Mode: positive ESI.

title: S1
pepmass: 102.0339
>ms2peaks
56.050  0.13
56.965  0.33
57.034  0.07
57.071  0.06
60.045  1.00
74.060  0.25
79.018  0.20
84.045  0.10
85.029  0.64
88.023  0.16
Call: Unknown. The spectrum may be mixed. It comes off at 579 s. CE 30.

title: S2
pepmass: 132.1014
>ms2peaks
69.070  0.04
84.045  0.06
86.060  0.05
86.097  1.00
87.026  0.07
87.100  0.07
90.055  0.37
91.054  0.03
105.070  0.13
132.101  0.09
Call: Tentatively Leucine, CC(C)CC(N)C(=O)O or a related isomer (C6H13NO2, [M+H]+). Class: Carboxylic acids and derivatives. The spectrum may be mixed. It comes off at 592 s. CE 30.
Assigned peaks: 69.070: C5H9+ (loss of CH5NO2); 84.045: C4H6NO+ (loss of C2H8O); 86.060: C4H8NO+ (loss of C2H6O); 86.097: C5H12N+ (loss of CH2O2); 90.055: C3H8NO2+ (loss of C3H6); 132.101: C6H14NO2+ precursor
Ranked candidates for C6H13NO2 [M+H]+: Leucine, CC(C)CC(N)C(=O)O 0.64; Isoleucine, CCC(C)C(N)C(=O)O 0.05; none of these 0.31

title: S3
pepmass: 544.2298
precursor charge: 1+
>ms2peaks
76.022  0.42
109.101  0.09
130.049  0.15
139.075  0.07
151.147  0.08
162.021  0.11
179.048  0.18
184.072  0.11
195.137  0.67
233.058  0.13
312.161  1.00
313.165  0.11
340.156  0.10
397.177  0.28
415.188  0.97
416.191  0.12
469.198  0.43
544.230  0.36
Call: Fragments with one fitting formula: 130.049 C5H8NO3+, 109.101 C8H13+. It comes off at 576 s. CE 30.

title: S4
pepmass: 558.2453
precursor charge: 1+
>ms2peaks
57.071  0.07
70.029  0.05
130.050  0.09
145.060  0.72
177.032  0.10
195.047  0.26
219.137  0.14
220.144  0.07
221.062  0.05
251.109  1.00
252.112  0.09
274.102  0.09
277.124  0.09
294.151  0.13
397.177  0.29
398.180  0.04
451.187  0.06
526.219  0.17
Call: Fragments with one fitting formula: 145.060 C5H9N2O3+, 130.050 C5H8NO3+, 70.029 C3H4NO+. It comes off at 593 s. CE 30.

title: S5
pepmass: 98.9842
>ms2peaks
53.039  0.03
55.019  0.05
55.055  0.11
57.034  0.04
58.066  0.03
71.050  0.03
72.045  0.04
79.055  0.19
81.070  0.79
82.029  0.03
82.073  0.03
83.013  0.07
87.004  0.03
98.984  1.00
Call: No confident match or formula. The spectrum may be mixed. It comes off at 575 s. CE 30.

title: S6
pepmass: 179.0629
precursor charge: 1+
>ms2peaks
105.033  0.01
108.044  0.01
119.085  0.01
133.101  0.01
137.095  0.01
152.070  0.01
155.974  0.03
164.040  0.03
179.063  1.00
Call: Fragments with one fitting formula: 119.085 C9H11+. It comes off at 564 s. CE 30.

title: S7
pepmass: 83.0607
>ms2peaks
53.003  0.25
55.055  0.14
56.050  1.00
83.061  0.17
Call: Ion C4H7N2+, likely [M+H]+ of C4H6N2; structure open. It comes off at 594 s. CE 30.
Assigned peaks: 56.050: C3H6N+ (loss of HCN); 83.061: C4H7N2+ precursor
Ranked candidates for C4H6N2 [M+H]+: Fomepizole, Cc1cn[nH]c1 0.23; 4-methylimidazole, Cc1cnc[nH]1 0.06; 1-Methylimidazole, Cn1ccnc1 0.05; 2-Methylimidazole, Cc1ncc[nH]1 0.04; none of these 0.62

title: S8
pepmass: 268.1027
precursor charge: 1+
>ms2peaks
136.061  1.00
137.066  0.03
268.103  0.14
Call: Tentatively Adenosine, Nc1ncnc2c1ncn2C1OC(CO)C(O)C1O (C10H13N5O4, [M+H]+). It comes off at 593 s. CE 30.
Assigned peaks: 136.061: C5H6N5+; 268.103: C10H14N5O4+ precursor
Ranked candidates for C10H13N5O4 [M+H]+: Adenosine, Nc1ncnc2c1ncn2C1OC(CO)C(O)C1O 0.52; 5-[(6-aminopurin-9-yl)methyl]oxolane-2,3,4-triol, Nc1ncnc2c1ncn2CC1OC(O)C(O)C1O 0.04; none of these 0.44

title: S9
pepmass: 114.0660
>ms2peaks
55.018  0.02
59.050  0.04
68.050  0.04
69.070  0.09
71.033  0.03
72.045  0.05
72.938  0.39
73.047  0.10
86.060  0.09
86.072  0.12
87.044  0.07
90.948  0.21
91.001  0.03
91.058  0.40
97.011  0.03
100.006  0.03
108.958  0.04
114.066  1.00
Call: Tentative composition C4H8N3O+. The call may need more than this one scan. The spectrum may be mixed. It comes off at 566 s. CE 30.

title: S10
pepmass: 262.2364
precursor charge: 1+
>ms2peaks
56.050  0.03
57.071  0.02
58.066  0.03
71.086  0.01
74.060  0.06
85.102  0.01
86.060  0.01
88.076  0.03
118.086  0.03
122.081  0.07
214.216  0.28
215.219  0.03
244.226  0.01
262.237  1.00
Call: Tentatively N,N-bis(2-hydroxyethyl)decan-1-amine oxide, CCCCCCCCCC[N+]([O-])(CCO)CCO or a related isomer (C14H31NO3, [M+H]+). It comes off at 584 s. CE 30.
Assigned peaks: 56.050: C3H6N+; 57.071: C4H9+; 58.066: C3H8N+; 74.060: C3H8NO+; 88.076: C4H10NO+; 118.086: C5H12NO2+; 122.081: C4H12NO3+; 214.216: C13H28NO+ (loss of CH4O2); 262.237: C14H32NO3+ precursor
Ranked candidates for C14H31NO3 [M+H]+: N,N-bis(2-hydroxyethyl)decan-1-amine oxide, CCCCCCCCCC[N+]([O-])(CCO)CCO 0.64; none of these 0.36

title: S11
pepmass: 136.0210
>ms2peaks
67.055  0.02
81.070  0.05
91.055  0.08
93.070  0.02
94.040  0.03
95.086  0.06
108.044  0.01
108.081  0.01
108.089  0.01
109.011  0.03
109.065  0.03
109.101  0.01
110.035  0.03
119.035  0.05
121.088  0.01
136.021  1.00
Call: Tentative composition C7H6NS+. The call may need more than this one scan. The spectrum may be mixed. It comes off at 573 s. CE 30.

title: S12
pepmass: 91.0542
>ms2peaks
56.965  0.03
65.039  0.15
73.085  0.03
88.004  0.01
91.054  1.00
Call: Tentative composition C7H7+. The spectrum may be mixed. It comes off at 565 s. CE 30.
Assigned peaks: 65.039: C5H5+ (loss of C2H2); 91.054: C7H7+ precursor

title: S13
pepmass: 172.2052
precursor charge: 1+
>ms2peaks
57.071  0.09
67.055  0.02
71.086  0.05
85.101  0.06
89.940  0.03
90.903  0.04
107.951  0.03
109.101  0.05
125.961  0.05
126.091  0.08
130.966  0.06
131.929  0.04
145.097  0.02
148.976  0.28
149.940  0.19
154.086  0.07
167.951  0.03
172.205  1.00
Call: Tentative composition C11H26N+. It comes off at 592 s. CE 30.

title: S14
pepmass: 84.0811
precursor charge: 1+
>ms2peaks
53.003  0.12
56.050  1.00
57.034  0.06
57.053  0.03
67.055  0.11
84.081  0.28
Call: Ion C5H10N+, likely [M+H]+ of C5H9N; structure open. It comes off at 574 s. CE 30.
Assigned peaks: 56.050: C3H6N+ (loss of C2H4); 67.055: C5H7+ (loss of NH3); 84.081: C5H10N+ precursor
Ranked candidates for C5H9N [M+H]+: Pentanenitrile, CCCCC#N 0.31; 2-methyl-3-methylideneazetidine, C=C1CNC1C 0.04; none of these 0.65

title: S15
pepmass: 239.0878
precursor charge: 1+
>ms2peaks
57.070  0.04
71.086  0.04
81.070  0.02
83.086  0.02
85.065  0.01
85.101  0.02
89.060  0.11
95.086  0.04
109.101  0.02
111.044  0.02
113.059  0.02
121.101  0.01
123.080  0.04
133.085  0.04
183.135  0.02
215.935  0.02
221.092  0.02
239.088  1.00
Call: Tentatively Lactone G (AA-DEG), O=C1CCCCC(=O)OCCOCCO1 (C10H16O5, [M+Na]+). Another ion of the same compound would help confirm this. It comes off at 579 s. CE 30.
Assigned peaks: 57.070: C4H9+; 71.086: C5H11+; 81.070: C6H9+; 83.086: C6H11+; 85.065: C5H9O+; 85.101: C6H13+; 89.060: C4H9O2+; 95.086: C7H11+; 109.101: C8H13+; 111.044: C6H7O2+; 113.059: C6H9O2+; 121.101: C9H13+; 123.080: C8H11O+; 133.085: C6H13O3+; 239.088: C10H16NaO5+ precursor

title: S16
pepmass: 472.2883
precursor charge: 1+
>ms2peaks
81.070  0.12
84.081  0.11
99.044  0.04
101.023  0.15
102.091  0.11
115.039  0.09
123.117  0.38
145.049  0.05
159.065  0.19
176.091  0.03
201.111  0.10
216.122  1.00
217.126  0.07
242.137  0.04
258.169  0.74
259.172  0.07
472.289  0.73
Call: Formula candidates: C24H42NO8+ (score 0.82, explains 87%). Assuming C24H42NO8+: fragment formulas: 258.169 C13H24NO4+, 216.122 C10H18NO4+, 201.111 C10H17O4+, 159.065 C7H11O4+, 145.049 C6H9O4+, 123.117 C9H15+, 115.039 C5H7O3+, 101.023 C4H5O3+, 99.044 C5H7O2+, 81.070 C6H9+. It comes off at 584 s. CE 30.

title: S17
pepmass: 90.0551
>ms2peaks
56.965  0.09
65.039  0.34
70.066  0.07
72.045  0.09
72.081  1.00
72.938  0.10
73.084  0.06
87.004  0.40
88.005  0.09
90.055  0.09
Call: Fragments with one fitting formula: 72.045 C3H6NO+. The spectrum may be mixed. It comes off at 570 s. CE 30.

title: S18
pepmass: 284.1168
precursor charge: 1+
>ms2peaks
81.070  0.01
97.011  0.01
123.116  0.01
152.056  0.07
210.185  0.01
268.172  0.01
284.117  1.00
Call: Fragments with one fitting formula: 123.116 C9H15+, 81.070 C6H9+. It comes off at 563 s. CE 30.

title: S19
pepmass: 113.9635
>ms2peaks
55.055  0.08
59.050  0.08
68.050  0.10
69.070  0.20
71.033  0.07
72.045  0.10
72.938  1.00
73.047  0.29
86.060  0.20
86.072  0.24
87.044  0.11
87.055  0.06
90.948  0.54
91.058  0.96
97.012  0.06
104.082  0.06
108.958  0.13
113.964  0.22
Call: Not annotated. The spectrum may be mixed. It comes off at 563 s. CE 30.

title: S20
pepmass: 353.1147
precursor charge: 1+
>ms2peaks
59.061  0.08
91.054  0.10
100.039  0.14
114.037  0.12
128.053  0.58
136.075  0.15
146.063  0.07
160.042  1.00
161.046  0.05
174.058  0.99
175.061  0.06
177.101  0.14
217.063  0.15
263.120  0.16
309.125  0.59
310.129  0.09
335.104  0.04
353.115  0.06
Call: Tentatively Benzylpenicilloic acid, CC1(C)SC(C(NC(=O)Cc2ccccc2)C(=O)O)NC1C(=O)O (C16H20N2O5S, [M+H]+). Class: Carboxylic acids and derivatives. It comes off at 565 s. CE 30.
Assigned peaks: 59.061: C2H7N2+; 91.054: C7H7+; 100.039: C4H6NO2+; 114.037: C5H8NS+; 128.053: C6H10NS+; 136.075: C8H10NO+; 146.063: C6H12NOS+; 160.042: C6H10NO2S+; 174.058: C7H12NO2S+; 177.101: C10H13N2O+; 217.063: C8H13N2O3S+; 263.120: C14H19N2OS+ (loss of C2H2O4); 353.115: C16H21N2O5S+ precursor
Ranked candidates for C16H20N2O5S [M+H]+: Benzylpenicilloic acid, CC1(C)SC(C(NC(=O)Cc2ccccc2)C(=O)O)NC1C(=O)O 0.70; CC1(C)C(C(=O)O)N2C(=O)C(NC(=O)Cc3ccccc3)C2[SH]1O 0.07; none of these 0.23

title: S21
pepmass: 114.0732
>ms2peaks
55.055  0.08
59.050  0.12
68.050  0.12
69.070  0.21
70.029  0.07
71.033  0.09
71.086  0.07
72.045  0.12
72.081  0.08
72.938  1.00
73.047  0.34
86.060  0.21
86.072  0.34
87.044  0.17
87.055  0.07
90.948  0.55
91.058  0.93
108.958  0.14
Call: No confident match or formula. The spectrum may be mixed. It comes off at 563 s. CE 30.

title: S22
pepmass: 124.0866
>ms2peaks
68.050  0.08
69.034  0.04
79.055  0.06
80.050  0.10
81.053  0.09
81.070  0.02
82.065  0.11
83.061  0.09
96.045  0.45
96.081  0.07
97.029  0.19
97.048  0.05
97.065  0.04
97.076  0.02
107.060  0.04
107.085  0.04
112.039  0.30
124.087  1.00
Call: Tentative composition C6H10N3+. It comes off at 588 s. CE 30.

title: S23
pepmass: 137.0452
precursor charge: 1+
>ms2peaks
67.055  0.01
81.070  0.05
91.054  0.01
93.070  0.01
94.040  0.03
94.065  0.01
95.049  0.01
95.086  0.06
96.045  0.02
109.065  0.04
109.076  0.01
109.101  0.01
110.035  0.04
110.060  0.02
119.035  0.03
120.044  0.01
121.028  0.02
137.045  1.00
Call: Composition C5H5N4O+; not identified further. The spectrum may be mixed. It comes off at 595 s. CE 30.

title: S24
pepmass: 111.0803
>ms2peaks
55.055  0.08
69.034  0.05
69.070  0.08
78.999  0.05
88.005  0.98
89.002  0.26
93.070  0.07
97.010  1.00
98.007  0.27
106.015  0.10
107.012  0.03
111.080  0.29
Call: Tentative composition C7H11O+. The call may need more than this one scan. Some main peaks are unassigned, so the spectrum may be mixed. The spectrum may be mixed. It comes off at 578 s. CE 30.

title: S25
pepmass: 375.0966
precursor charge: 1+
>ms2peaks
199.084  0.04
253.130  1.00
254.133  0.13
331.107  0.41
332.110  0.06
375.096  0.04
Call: Tentatively Benzylpenicilloic acid, CC1(C)SC(C(NC(=O)Cc2ccccc2)C(=O)O)NC1C(=O)O (C16H20N2O5S, [M+Na]+). It comes off at 562 s. CE 30.
Assigned peaks: 199.084: C10H12N2NaO+; 253.130: C14H18N2NaO+; 375.096: C16H20N2NaO5S+ precursor
Ranked candidates for C16H20N2O5S [M+Na]+: Benzylpenicilloic acid, CC1(C)SC(C(NC(=O)Cc2ccccc2)C(=O)O)NC1C(=O)O 0.54; CC(C)(S)C(NC=C(NC(=O)Cc1ccccc1)C(=O)O)C(=O)O 0.10; CC1(C)C(C(=O)O)N2C(=O)C(NC(=O)Cc3ccccc3)C2[SH]1O 0.05; none of these 0.31

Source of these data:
Source: Homo sapiens
Treatment: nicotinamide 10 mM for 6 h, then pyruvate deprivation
Strain: RKO
Method: positive mode, HSS T3 reversed phase
Time: 72 h pyruvate deprivation
Material: colorectal cancer cells
Run details: genotype: wild-type
Title: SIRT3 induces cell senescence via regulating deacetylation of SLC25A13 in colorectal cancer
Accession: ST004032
